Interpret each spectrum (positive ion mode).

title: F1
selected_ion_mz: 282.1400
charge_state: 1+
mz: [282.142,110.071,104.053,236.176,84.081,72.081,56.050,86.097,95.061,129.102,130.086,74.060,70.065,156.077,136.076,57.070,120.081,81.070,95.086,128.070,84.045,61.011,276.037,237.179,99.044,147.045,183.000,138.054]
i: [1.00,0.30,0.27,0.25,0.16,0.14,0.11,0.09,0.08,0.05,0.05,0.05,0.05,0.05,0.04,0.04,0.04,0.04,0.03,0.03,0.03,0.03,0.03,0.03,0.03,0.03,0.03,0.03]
ion: ["C11H21N3NaO4+ precursor","C5H8N3+",null,null,"C5H10N+","C4H10N+","C3H6N+","C5H12N+","C5H7N2+","C6H13N2O+","C6H12NO2+","C3H8NO+","C4H8N+","C6H10N3O2+","C8H10NO+","C4H9+","C8H10N+","C6H9+","C7H11+","C6H10NO2+","C4H6NO+",null,null,null,"C5H7O2+","C9H7O2+",null,"C7H8NO2+"]
Interpretation: Tentative composition C11H21N3NaO4+. Another ion of the same compound would help confirm this. RT 52 s.

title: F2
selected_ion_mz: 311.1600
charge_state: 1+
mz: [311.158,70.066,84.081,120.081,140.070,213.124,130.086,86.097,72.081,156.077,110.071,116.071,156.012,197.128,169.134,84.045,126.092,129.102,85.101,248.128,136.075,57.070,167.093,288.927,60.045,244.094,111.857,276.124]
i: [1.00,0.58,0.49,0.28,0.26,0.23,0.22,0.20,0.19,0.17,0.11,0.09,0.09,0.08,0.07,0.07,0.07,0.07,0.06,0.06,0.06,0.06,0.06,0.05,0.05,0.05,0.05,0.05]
ion: ["C15H23N2O5+ precursor","C4H8N+","C5H10N+","C8H10N+","C7H10NO2+","C10H17N2O3+ (loss of C5H6O2)","C6H12NO2+","C5H12N+","C4H10N+",null,null,"C5H10NO2+",null,"C10H17N2O2+","C9H17N2O+","C4H6NO+","C7H12NO+","C6H13N2O+","C6H13+","C14H18NO3+ (loss of CH5NO2)","C8H10NO+","C4H9+",null,null,"C2H6NO+",null,null,"C15H18NO4+ (loss of H2O + NH3)"]
Interpretation: Tentative composition C15H23N2O5+. RT 54 s.

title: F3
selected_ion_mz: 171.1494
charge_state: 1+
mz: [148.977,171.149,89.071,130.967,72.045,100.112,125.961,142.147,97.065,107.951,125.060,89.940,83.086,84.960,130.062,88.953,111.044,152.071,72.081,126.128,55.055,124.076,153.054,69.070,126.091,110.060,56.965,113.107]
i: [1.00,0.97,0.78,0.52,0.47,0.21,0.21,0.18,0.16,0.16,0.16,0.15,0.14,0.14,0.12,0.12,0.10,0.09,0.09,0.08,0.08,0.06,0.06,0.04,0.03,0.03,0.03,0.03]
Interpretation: Likely formula C9H18N2O ([M+H]+, ion C9H19N2O+). RT 56 s.

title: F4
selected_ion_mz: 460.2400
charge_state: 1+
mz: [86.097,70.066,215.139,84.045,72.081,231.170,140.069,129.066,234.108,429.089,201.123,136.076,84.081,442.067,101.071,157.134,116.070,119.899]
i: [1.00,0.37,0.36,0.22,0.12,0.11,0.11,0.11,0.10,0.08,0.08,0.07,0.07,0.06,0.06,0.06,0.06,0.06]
ion: ["C5H12N+","C4H8N+","C10H19N2O3+","C4H6NO+","C4H10N+","C11H23N2O3+","C5H8N4O+•","C5H9N2O2+","C8H16N3O5+",null,"C9H17N2O3+","C8H10NO+","C5H10N+",null,"C4H9N2O+","C8H17N2O+","C5H10NO2+",null]
Interpretation: Likely formula C19H33N5O8 ([M+H]+, ion C19H34N5O8+). A better scan would help confirm this. RT 56 s.

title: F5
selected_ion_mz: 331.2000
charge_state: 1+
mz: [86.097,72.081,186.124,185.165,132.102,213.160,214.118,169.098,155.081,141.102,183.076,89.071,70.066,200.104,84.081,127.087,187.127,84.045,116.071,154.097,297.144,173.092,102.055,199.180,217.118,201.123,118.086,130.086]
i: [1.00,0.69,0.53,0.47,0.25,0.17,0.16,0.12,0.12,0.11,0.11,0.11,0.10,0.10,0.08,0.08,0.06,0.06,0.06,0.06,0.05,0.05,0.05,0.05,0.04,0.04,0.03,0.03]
ion: ["C5H12N+","C4H10N+","C8H16N3O2+","C10H21N2O+","C6H14NO2+","C11H21N2O2+","C9H16N3O3+","C8H13N2O2+","C7H11N2O2+","C7H13N2O+","C8H11N2O3+","C3H9N2O+","C4H8N+","C8H14N3O3+","C5H10N+","C6H11N2O+",null,"C4H6NO+","C5H10NO2+","C7H12N3O+",null,"C7H13N2O3+","C4H8NO2+","C11H23N2O+","C9H17N2O4+","C9H17N2O3+",null,null]
Interpretation: Tentatively Asn-Val-Val, CC(C)C(NC(=O)C(NC(=O)C(N)CC(N)=O)C(C)C)C(=O)O or a related isomer (C14H26N4O5, [M+H]+). Class: Polypeptides. RT 58 s.
Ranked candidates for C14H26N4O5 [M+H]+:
Asn-Val-Val, CC(C)C(NC(=O)C(NC(=O)C(N)CC(N)=O)C(C)C)C(=O)O (37%)
none of these (63%)

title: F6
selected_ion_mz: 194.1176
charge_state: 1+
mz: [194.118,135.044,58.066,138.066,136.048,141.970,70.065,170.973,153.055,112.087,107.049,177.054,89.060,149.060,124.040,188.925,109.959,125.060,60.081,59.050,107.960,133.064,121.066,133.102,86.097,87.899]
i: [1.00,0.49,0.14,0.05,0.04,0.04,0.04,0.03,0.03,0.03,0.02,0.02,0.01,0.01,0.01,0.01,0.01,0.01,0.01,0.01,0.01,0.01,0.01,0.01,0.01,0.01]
ion: ["C11H16NO2+ precursor","C8H7O2+ (loss of C3H9N)","C3H8N+",null,null,null,"C4H8N+",null,null,null,"C7H7O+ (loss of C4H9NO)",null,null,null,null,null,null,null,null,null,null,null,null,null,null,null]
Interpretation: Likely formula C11H16NO2 ([M]+, ion C11H16NO2+). RT 59 s.
Ranked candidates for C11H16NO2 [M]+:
(4-carboxyphenyl)methyl-trimethylazanium, C[N+](C)(C)Cc1ccc(C(=O)O)cc1 (55%)
(3-carboxyphenyl)methyl-trimethylazanium, C[N+](C)(C)Cc1cccc(C(=O)O)c1 (6%)
none of these (39%)

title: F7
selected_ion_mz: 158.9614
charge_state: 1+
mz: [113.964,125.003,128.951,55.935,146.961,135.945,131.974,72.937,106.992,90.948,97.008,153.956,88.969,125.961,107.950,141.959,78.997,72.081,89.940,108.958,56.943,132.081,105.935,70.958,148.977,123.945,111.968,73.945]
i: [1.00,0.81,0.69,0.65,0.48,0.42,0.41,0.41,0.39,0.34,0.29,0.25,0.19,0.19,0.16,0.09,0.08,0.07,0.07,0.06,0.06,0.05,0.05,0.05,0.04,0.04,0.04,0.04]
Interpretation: Reads as inorganic or metal-containing ion. RT 60 s.

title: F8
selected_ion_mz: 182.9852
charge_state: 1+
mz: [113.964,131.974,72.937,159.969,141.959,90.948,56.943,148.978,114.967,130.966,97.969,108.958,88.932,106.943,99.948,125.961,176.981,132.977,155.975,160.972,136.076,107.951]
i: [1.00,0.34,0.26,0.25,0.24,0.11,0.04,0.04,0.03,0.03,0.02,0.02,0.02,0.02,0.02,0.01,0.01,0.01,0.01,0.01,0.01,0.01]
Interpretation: Reads as inorganic or metal-containing ion. RT 61 s.

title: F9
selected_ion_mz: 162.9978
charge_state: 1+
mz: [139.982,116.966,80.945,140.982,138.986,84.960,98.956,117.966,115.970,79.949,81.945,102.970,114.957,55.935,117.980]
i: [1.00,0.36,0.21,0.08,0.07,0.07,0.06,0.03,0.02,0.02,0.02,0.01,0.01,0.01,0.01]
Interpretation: Reads as inorganic or metal-containing ion. RT 62 s.

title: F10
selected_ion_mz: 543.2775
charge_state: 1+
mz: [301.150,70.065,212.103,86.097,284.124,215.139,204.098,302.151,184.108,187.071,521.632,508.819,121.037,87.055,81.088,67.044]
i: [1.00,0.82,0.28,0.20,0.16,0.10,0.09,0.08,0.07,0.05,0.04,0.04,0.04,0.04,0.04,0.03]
ion: [null,"C4H8N+","C9H14N3O3+","C5H12N+","C12H18N3O5+","C10H19N2O3+","C7H14N3O4+",null,"C8H14N3O2+",null,null,null,null,null,null,null]
Interpretation: Likely formula C23H38N6O9 ([M+H]+, ion C23H39N6O9+). RT 63 s.

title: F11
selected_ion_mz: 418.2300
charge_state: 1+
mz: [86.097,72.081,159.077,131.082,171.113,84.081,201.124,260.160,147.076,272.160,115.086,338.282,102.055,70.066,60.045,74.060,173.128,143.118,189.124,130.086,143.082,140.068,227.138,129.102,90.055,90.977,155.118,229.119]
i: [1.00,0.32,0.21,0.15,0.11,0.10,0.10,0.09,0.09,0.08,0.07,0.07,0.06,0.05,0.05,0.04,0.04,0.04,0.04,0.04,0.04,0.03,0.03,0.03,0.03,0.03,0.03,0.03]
ion: ["C5H12N+","C4H10N+","C6H11N2O3+","C5H11N2O2+","C8H15N2O2+","C5H10N+","C9H17N2O3+","C11H22N3O4+","C5H11N2O3+","C12H22N3O4+","C5H11N2O+",null,"C4H8NO2+","C4H8N+","C2H6NO+","C3H8NO+","C8H17N2O2+","C7H15N2O+",null,null,null,null,null,null,null,null,null,null]
Interpretation: Tentative composition C17H32N5O7+. A better scan would help confirm this. RT 66 s.

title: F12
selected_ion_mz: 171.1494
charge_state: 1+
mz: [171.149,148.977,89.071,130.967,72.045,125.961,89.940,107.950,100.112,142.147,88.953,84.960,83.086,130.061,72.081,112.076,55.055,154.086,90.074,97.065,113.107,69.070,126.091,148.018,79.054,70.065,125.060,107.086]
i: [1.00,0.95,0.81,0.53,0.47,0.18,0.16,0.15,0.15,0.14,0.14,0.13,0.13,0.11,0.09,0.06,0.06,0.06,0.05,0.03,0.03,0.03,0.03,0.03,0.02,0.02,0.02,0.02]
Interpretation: Likely formula C9H18N2O ([M+H]+, ion C9H19N2O+). RT 66 s.

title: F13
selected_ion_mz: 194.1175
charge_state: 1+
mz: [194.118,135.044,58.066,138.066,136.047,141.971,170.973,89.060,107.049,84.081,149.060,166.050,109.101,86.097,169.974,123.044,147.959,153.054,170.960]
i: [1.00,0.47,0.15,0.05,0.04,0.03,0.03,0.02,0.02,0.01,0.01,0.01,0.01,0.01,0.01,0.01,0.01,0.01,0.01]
ion: ["C11H16NO2+ precursor","C8H7O2+ (loss of C3H9N)","C3H8N+",null,null,null,null,null,"C7H7O+ (loss of C4H9NO)",null,null,null,null,null,null,null,null,null,null]
Interpretation: Likely formula C11H16NO2 ([M]+, ion C11H16NO2+). RT 70 s.
Ranked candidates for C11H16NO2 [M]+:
(4-carboxyphenyl)methyl-trimethylazanium, C[N+](C)(C)Cc1ccc(C(=O)O)cc1 (56%)
(3-carboxyphenyl)methyl-trimethylazanium, C[N+](C)(C)Cc1cccc(C(=O)O)c1 (6%)
none of these (38%)

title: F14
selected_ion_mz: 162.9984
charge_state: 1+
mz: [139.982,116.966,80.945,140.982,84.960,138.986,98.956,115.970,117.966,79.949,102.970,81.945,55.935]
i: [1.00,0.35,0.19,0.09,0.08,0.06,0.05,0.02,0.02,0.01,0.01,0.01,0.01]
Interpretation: Reads as inorganic or metal-containing ion. RT 73 s.

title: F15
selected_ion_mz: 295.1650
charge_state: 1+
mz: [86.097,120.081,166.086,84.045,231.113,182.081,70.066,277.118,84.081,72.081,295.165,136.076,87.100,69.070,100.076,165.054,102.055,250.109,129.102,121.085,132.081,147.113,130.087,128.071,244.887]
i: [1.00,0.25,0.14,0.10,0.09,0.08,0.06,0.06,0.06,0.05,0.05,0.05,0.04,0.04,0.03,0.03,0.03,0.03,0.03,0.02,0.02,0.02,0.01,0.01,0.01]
ion: ["C5H12N+","C8H10N+","C9H12NO2+","C4H6NO+","C13H15N2O2+ (loss of C2H8O2)","C9H12NO3+","C4H8N+",null,"C5H10N+","C4H10N+","C15H23N2O4+ precursor","C8H10NO+",null,"C5H9+",null,null,null,null,null,null,null,null,null,null,null]
Interpretation: Tentatively H-Leu-Tyr-OH, CC(C)CC(N)C(=O)NC(Cc1ccc(O)cc1)C(=O)O or a related isomer (C15H22N2O4, [M+H]+). Class: Carboxylic acids and derivatives. RT 75 s.
Ranked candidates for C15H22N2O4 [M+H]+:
H-Leu-Tyr-OH, CC(C)CC(N)C(=O)NC(Cc1ccc(O)cc1)C(=O)O (55%)
Ile-Tyr, CCC(C)C(N)C(=O)NC(Cc1ccc(O)cc1)C(=O)O (11%)
none of these (34%)

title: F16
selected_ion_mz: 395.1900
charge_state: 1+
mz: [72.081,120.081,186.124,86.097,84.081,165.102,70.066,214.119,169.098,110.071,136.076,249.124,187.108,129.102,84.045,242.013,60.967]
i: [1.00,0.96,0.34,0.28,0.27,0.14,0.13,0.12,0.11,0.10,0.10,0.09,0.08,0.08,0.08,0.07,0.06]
ion: ["C4H10N+","C8H10N+","C8H16N3O2+","C5H12N+","C5H10N+","C9H13N2O+","C4H8N+","C9H16N3O3+","C8H13N2O2+","C5H8N3+","C8H10NO+","C13H17N2O3+","C8H15N2O3+","C6H13N2O+","C4H6NO+",null,null]
Interpretation: Likely Phe-Gln-Thr, CC(O)C(NC(=O)C(CCC(N)=O)NC(=O)C(N)Cc1ccccc1)C(=O)O or a close isomer (C18H26N4O6, [M+H]+). Class: Polypeptides. RT 76 s.
Ranked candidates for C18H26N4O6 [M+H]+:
Phe-Gln-Thr, CC(O)C(NC(=O)C(CCC(N)=O)NC(=O)C(N)Cc1ccccc1)C(=O)O (71%)
none of these (29%)

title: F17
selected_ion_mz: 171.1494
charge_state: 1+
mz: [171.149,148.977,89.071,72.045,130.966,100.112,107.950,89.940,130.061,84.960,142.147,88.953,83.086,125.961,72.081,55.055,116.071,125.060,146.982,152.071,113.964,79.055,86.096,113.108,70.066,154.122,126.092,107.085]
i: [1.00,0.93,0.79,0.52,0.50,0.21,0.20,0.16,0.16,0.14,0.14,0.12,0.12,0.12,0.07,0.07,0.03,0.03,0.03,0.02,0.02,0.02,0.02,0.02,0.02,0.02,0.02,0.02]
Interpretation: Tentative composition C9H19N2O+. RT 77 s.

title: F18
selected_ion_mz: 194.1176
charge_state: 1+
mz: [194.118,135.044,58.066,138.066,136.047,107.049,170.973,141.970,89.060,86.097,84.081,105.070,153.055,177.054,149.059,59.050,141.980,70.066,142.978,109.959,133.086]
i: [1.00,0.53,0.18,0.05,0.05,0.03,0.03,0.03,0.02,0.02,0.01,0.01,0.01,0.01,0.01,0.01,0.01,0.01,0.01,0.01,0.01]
ion: ["C11H16NO2+ precursor","C8H7O2+ (loss of C3H9N)","C3H8N+",null,null,"C7H7O+ (loss of C4H9NO)",null,null,null,null,null,null,null,null,null,null,null,null,null,null,null]
Interpretation: Likely formula C11H16NO2 ([M]+, ion C11H16NO2+). RT 80 s.
Ranked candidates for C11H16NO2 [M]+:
(4-carboxyphenyl)methyl-trimethylazanium, C[N+](C)(C)Cc1ccc(C(=O)O)cc1 (56%)
(3-carboxyphenyl)methyl-trimethylazanium, C[N+](C)(C)Cc1cccc(C(=O)O)c1 (6%)
none of these (38%)

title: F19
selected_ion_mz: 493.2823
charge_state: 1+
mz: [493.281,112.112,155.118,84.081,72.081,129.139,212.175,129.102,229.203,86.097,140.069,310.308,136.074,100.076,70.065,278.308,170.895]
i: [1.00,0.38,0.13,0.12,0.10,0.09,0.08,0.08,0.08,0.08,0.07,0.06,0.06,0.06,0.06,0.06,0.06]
ion: ["C28H37N4O4+ precursor","C7H14N+","C8H15N2O+","C5H10N+","C4H10N+","C7H17N2+","C11H22N3O+","C6H13N2O+","C11H25N4O+","C5H12N+","C5H8N4O+•",null,null,"C5H10NO+","C4H8N+",null,null]
Interpretation: Likely formula C28H36N4O4 ([M+H]+, ion C28H37N4O4+). RT 82 s.
Ranked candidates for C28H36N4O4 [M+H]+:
O=C1C2c3cc(ccc3OC2c2ccc(O)cc2)C2CC(O)=NCCCN1CCCCNCCCN2 (50%)
O=C1CC2NCCCNCCCCN(CCCN1)C(=O)C=Cc1ccc(O)c(c1)Oc1ccc2cc1 (8%)
O=C1CC2NCCCNCCCCN(CCCN1)C(=O)C1c3c(cccc32)OC1c1ccc(O)cc1 (4%)
none of these (38%)

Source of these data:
Sample origin: Mus musculus
MS platform: Q Exactive
Preparation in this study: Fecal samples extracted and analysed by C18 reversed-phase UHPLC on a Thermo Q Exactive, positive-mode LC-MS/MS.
This injection: method: C18 RP UHPLC, Q Exactive, positive mode; strain: C57BL/6N; material: feces; latitude and longitude as deposited: 42.06 N, 87.67 W; medium: regular chow diet; time: day 4 of sleep disruption; treatment: sleep disruption
Data set: ONR MouseStudy
